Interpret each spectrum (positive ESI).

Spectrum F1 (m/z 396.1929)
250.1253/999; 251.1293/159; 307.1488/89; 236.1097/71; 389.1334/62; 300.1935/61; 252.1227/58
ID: C19H30N3O4S+; most likely C19H29N3O4S as [M+H]+. No structure assigned. Estimated probability 0.85. RT = 625 s.
Assigned peaks: 236.1097 C13H18NOS+ loss of C6H12N2O3; 250.1253 C14H20NOS+ loss of C5H10N2O3; 252.1227 C13H18NO4+ loss of C6H12N2S; 307.1488 C16H23N2O2S+ loss of C3H7NO2

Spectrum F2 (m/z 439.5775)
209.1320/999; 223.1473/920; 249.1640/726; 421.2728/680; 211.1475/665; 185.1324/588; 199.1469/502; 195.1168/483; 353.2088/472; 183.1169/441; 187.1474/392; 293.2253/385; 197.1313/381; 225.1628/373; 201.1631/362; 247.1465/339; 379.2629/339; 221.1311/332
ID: No confident formula. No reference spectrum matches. RT = 794 s

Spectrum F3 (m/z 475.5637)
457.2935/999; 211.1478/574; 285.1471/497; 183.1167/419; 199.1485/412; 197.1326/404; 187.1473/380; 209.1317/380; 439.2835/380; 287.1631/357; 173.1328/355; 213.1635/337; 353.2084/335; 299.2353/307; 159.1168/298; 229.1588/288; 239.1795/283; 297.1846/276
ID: Small ions: 173.1328 C13H17+, 159.1168 C12H15+. No confident formula. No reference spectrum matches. RT = 793 s

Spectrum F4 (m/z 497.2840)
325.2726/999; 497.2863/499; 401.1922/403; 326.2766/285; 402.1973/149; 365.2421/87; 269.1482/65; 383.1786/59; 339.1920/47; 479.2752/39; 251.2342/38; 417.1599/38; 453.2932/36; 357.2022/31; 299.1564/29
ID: C28H42NaO6+; most likely C28H42O6 as [M+Na]+. No structure assigned. A better scan would help confirm this. Estimated probability 0.72. RT = 799 s.
Assigned peaks: 339.1920 C20H28NaO3+ loss of C8H14O3; 401.1922 C21H30NaO6+ loss of C7H12; 497.2863 C28H42NaO6+ precursor

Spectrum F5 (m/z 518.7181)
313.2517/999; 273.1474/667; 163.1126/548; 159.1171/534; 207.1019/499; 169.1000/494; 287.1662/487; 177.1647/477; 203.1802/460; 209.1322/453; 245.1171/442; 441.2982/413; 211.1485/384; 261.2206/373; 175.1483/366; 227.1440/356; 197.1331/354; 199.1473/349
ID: Small ions: 163.1126 C11H15O+, 159.1171 C12H15+. No confident formula. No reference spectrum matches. RT = 700 s

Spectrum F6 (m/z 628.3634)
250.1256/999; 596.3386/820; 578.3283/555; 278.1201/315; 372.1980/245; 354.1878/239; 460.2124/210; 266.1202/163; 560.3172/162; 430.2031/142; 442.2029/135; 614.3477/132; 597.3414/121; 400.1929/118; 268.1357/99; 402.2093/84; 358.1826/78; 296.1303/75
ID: Losses from the precursor: CH4O to 596.3386. No confident formula. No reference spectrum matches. RT = 850 s

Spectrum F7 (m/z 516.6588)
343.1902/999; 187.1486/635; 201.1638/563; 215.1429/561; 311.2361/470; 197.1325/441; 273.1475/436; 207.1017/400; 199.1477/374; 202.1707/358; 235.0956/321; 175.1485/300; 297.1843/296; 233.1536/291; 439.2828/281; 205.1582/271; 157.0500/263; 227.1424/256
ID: No confident formula. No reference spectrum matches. RT = 676 s

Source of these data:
Sample origin: Sorangium cellulosum
Mass spectrometer: maXis 4G
Sample metadata: strain: So ceGT47; method: SPL-MS2; medium: P medium; extract: culture extract
Data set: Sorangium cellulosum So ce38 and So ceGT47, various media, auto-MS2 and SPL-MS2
Keywords: myxobacteria, Sorangium cellulosum, SPL-MS2
Accession: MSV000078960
